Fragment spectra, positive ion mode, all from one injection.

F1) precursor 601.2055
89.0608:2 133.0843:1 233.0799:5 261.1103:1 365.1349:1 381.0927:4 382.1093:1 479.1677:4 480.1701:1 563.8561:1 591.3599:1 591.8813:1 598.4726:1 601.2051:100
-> Best ion formula, uncertain: C32H34NaO10+. A better scan would help confirm this. tR 6.4 min.
Annotated peaks: 601.2051: precursor; 381.0927: C19H18NaO7+; 365.1349: C20H22NaO5+; 233.0799: C13H13O4+

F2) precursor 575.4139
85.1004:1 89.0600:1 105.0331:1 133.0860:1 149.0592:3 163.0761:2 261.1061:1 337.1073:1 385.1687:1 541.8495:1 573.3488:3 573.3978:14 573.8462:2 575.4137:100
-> Best ion formula, uncertain: C29H60NaO9+. This ion alone may not settle the call. tR 6.4 min.

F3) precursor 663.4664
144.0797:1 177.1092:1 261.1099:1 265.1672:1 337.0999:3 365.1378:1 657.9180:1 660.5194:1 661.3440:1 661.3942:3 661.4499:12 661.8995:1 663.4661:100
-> Best ion formula, uncertain: C33H68NaO11+. This ion alone may not settle the call. tR 6.4 min.

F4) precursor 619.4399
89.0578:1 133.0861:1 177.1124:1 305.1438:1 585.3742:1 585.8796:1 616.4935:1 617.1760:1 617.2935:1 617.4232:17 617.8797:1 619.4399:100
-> Best ion formula, uncertain: C31H64NaO10+. This ion alone may not settle the call. tR 6.4 min.

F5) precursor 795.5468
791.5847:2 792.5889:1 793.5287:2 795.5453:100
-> Best ion formula, uncertain: C39H80NaO14+. This ion alone may not settle the call. tR 6.4 min.

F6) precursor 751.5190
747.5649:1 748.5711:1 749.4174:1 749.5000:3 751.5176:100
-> Best ion formula, uncertain: C37H76NaO13+. This ion alone may not settle the call. tR 6.4 min.

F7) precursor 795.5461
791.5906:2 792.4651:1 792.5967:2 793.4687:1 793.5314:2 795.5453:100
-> Best ion formula, uncertain: C39H80NaO14+. This ion alone may not settle the call. tR 6.4 min.

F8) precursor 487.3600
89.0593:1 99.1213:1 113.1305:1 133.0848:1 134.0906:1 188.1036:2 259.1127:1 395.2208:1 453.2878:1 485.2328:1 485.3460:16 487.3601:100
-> Best ion formula, uncertain: C25H52NaO7+. This ion alone may not settle the call. tR 6.4 min.

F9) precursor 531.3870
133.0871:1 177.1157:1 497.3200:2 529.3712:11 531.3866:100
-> Best ion formula, uncertain: C27H56NaO8+. This ion alone may not settle the call. tR 6.4 min.

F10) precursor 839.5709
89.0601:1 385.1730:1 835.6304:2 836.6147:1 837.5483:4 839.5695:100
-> Best ion formula, uncertain: C41H84NaO15+. This ion alone may not settle the call. tR 6.4 min.

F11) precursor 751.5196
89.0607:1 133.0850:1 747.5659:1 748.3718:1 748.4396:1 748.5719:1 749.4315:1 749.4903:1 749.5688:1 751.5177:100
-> Best ion formula, uncertain: C37H76NaO13+. This ion alone may not settle the call. tR 6.4 min.

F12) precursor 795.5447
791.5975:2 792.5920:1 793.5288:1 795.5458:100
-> Best ion formula, uncertain: C39H80NaO14+. This ion alone may not settle the call. tR 6.4 min.

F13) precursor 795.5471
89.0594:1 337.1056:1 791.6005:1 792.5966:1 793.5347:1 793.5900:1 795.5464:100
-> Best ion formula, uncertain: C39H80NaO14+. This ion alone may not settle the call. tR 6.5 min.

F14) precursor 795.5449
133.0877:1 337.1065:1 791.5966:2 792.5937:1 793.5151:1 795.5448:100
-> Best ion formula, uncertain: C39H80NaO14+. This ion alone may not settle the call. tR 6.5 min.

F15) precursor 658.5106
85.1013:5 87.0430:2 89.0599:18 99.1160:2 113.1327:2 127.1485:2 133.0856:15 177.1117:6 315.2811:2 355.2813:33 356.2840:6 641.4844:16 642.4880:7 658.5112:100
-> Ion formula C33H72NO11+; adduct and structure open. Likely class: Organooxygen compounds. tR 6.6 min.
Annotated peaks: 658.5112: precursor; 641.4844: C33H69O11+; 177.1117: C8H17O4+; 133.0856: C6H13O3+; 127.1485: C9H19+; 113.1327: C8H17+; 99.1160: C7H15+; 89.0599: C4H9O2+; 87.0430: C4H7O2+; 85.1013: C6H13+

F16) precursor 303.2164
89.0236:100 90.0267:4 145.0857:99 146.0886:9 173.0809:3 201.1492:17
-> Likely dibutyl 2-butoxybutanedioate, CCCCOC(=O)CC(OCCCC)C(=O)OCCCC (C16H30O5, [M+H]+). tR 6.6 min.
Annotated peaks: 201.1492: C11H21O3+; 145.0857: C7H13O3+; 89.0236: C3H5O3+
Ranked candidates for C16H30O5 [M+H]+: dibutyl 2-butoxybutanedioate, CCCCOC(=O)CC(OCCCC)C(=O)OCCCC 0.72; bis(2-methylpropyl) 2-(2-methylpropoxy)butanedioate, CC(C)COC(=O)CC(OCC(C)C)C(=O)OCC(C)C 0.03; not listed 0.25

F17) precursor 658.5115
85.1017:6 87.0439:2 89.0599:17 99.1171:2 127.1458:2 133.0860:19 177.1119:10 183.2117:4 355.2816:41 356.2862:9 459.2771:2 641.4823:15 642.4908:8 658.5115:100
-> Ion formula C33H72NO11+; adduct and structure open. tR 6.6 min.
Annotated peaks: 658.5115: precursor; 641.4823: C33H69O11+; 459.2771: C20H43O11+; 177.1119: C8H17O4+; 133.0860: C6H13O3+; 99.1171: C7H15+; 89.0599: C4H9O2+; 87.0439: C4H7O2+; 85.1017: C6H13+

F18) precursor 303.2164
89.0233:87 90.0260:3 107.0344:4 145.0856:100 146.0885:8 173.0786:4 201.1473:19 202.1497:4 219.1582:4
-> Likely dibutyl 2-butoxybutanedioate, CCCCOC(=O)CC(OCCCC)C(=O)OCCCC (C16H30O5, [M+H]+). tR 6.6 min.
Annotated peaks: 201.1473: C11H21O3+; 145.0856: C7H13O3+; 107.0344: C3H7O4+; 89.0233: C3H5O3+
Ranked candidates for C16H30O5 [M+H]+: dibutyl 2-butoxybutanedioate, CCCCOC(=O)CC(OCCCC)C(=O)OCCCC 0.72; bis(2-methylpropyl) 2-(2-methylpropoxy)butanedioate, CC(C)COC(=O)CC(OCC(C)C)C(=O)OCC(C)C 0.03; not listed 0.25

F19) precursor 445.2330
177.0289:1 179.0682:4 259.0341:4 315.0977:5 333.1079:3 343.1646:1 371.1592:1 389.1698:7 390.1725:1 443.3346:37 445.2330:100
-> Best ion formula, uncertain: C20H39NaO7P+. tR 6.6 min.

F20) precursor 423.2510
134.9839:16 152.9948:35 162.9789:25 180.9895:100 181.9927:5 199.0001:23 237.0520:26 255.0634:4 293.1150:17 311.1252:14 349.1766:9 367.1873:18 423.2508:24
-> Likely dibutyl 2-dibutoxyphosphorylbutanedioate, CCCCOC(=O)CC(C(=O)OCCCC)P(=O)(OCCCC)OCCCC (C20H39O7P, [M+H]+). tR 6.6 min.
Annotated peaks: 423.2508: precursor; 367.1873: C16H32O7P+; 349.1766: C16H30O6P+; 311.1252: C12H24O7P+; 293.1150: C12H22O6P+; 237.0520: C8H14O6P+; 199.0001: C4H8O7P+; 180.9895: C4H6O6P+; 162.9789: C4H4O5P+; 152.9948: C3H6O5P+; 134.9839: C3H4O4P+
Ranked candidates for C20H39O7P [M+H]+: dibutyl 2-dibutoxyphosphorylbutanedioate, CCCCOC(=O)CC(C(=O)OCCCC)P(=O)(OCCCC)OCCCC 0.76; not listed 0.24

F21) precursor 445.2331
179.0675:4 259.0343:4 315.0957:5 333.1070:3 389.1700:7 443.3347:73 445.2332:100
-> Best ion formula, uncertain: C20H39NaO7P+. tR 6.6 min.

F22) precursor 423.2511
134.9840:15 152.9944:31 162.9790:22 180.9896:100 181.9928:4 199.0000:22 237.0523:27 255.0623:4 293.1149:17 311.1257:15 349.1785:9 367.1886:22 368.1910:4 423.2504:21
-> Likely dibutyl 2-dibutoxyphosphorylbutanedioate, CCCCOC(=O)CC(C(=O)OCCCC)P(=O)(OCCCC)OCCCC (C20H39O7P, [M+H]+). tR 6.6 min.
Annotated peaks: 423.2504: precursor; 367.1886: C16H32O7P+; 349.1785: C16H30O6P+; 311.1257: C12H24O7P+; 293.1149: C12H22O6P+; 237.0523: C8H14O6P+; 199.0000: C4H8O7P+; 180.9896: C4H6O6P+; 162.9790: C4H4O5P+; 152.9944: C3H6O5P+; 134.9840: C3H4O4P+
Ranked candidates for C20H39O7P [M+H]+: dibutyl 2-dibutoxyphosphorylbutanedioate, CCCCOC(=O)CC(C(=O)OCCCC)P(=O)(OCCCC)OCCCC 0.76; not listed 0.24

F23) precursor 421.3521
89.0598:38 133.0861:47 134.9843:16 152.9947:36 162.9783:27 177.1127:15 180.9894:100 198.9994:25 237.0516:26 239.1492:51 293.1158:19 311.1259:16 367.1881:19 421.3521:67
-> C23H49O6+; most likely C23H48O6 as [M+H]+. No structure assigned. Much of the strong signal is not assigned to this ion. tR 6.7 min.

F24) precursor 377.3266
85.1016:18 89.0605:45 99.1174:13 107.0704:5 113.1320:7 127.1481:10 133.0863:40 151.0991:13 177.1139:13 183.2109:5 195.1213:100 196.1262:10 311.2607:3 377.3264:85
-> Best ion formula, uncertain: C21H45O5+. This ion alone may not settle the call. tR 6.7 min.

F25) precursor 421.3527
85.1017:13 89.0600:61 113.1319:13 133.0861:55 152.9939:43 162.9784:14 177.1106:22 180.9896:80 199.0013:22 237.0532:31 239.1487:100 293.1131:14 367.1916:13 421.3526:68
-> C23H49O6+; most likely C23H48O6 as [M+H]+. No structure assigned. tR 6.7 min.

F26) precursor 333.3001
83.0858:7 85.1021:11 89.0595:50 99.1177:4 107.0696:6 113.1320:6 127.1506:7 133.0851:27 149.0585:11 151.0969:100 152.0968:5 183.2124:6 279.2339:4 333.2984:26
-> C19H41O4+; most likely C19H40O4 as [M+H]+. No structure assigned. Likely class: Organooxygen compounds. A better scan would help confirm this. tR 6.7 min.
Annotated peaks: 333.2984: precursor; 151.0969: C6H15O4+; 113.1320: C8H17+; 107.0696: C4H11O3+; 83.0858: C6H11+
Ranked candidates for C19H40O4 [M+H]+: 2-[2-(2-tridecoxyethoxy)ethoxy]ethanol, CCCCCCCCCCCCCOCCOCCOCCO 0.41; 2-[2-[2-(11-methyldodecoxy)ethoxy]ethoxy]ethanol, CC(C)CCCCCCCCCCOCCOCCOCCO 0.04; not listed 0.55

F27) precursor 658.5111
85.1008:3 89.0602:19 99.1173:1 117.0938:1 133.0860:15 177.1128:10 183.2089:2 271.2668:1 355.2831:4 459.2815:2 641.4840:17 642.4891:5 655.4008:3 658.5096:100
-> Tentatively C13-Alcohol-10-ethoxylate, CCCCCCCCCCCCCOCCOCCOCCOCCOCCOCCOCCOCCOCCOCCO or a related isomer (C33H68O11, [M+NH4]+). Likely class: Organooxygen compounds. tR 6.7 min.
Annotated peaks: 658.5096: precursor; 641.4840: C33H69O11+; 459.2815: C20H43O11+; 355.2831: C21H39O4+; 177.1128: C8H17O4+; 133.0860: C6H13O3+; 99.1173: C7H15+; 89.0602: C4H9O2+; 85.1008: C6H13+
Ranked candidates for C33H68O11 [M+NH4]+: C13-Alcohol-10-ethoxylate, CCCCCCCCCCCCCOCCOCCOCCOCCOCCOCCOCCOCCOCCOCCO 0.40; CC(C)CCCCCCCCCCOCCOCCOCCOCCOCCOCCOCCOCCOCCOCCO 0.07; not listed 0.53

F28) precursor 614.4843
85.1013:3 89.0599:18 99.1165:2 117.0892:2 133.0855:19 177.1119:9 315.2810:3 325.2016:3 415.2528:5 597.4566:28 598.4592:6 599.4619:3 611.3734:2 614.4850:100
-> Tentatively CCCCCCCCCCCCCOCCOCCOCCOCCOCCOCCOCCOCCOCCO or a related isomer (C31H64O10, [M+NH4]+). Likely class: Organooxygen compounds. tR 6.7 min.
Annotated peaks: 614.4850: precursor; 597.4566: C31H65O10+; 415.2528: C18H39O10+; 325.2016: C18H29O5+; 177.1119: C8H17O4+; 133.0855: C6H13O3+; 99.1165: C7H15+; 89.0599: C4H9O2+; 85.1013: C6H13+
Ranked candidates for C31H64O10 [M+NH4]+: CCCCCCCCCCCCCOCCOCCOCCOCCOCCOCCOCCOCCOCCO 0.37; CC(C)CCCCCCCCCCOCCOCCOCCOCCOCCOCCOCCOCCOCCO 0.06; CCCCCCCCCCC(C)COCCOCCOCCOCCOCCOCCOCCOCCOCCO 0.04; not listed 0.53

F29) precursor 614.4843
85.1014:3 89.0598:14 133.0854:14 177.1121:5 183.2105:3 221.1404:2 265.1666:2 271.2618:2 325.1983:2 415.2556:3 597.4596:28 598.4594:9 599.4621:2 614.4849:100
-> Tentatively CCCCCCCCCCCCCOCCOCCOCCOCCOCCOCCOCCOCCOCCO or a related isomer (C31H64O10, [M+NH4]+). Likely class: Organooxygen compounds. tR 6.7 min.
Annotated peaks: 614.4849: precursor; 597.4596: C31H65O10+; 415.2556: C18H39O10+; 271.2618: C17H35O2+; 183.2105: C13H27+; 177.1121: C8H17O4+; 133.0854: C6H13O3+; 89.0598: C4H9O2+; 85.1014: C6H13+
Ranked candidates for C31H64O10 [M+NH4]+: CCCCCCCCCCCCCOCCOCCOCCOCCOCCOCCOCCOCCOCCO 0.37; CC(C)CCCCCCCCCCOCCOCCOCCOCCOCCOCCOCCOCCOCCO 0.06; CCCCCCCCCCC(C)COCCOCCOCCOCCOCCOCCOCCOCCOCCO 0.04; not listed 0.53

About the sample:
Sample origin: Homo sapiens
MS platform: maXis
Study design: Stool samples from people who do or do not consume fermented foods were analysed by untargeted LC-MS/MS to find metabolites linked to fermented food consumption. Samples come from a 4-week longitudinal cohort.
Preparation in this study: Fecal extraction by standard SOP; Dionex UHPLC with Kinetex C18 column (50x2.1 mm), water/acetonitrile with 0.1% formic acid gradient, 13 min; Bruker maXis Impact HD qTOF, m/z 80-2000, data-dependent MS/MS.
Sample: material: feces
Study: Danone fermentation study
Tags: fecal, fermentation, fermented foods
MassIVE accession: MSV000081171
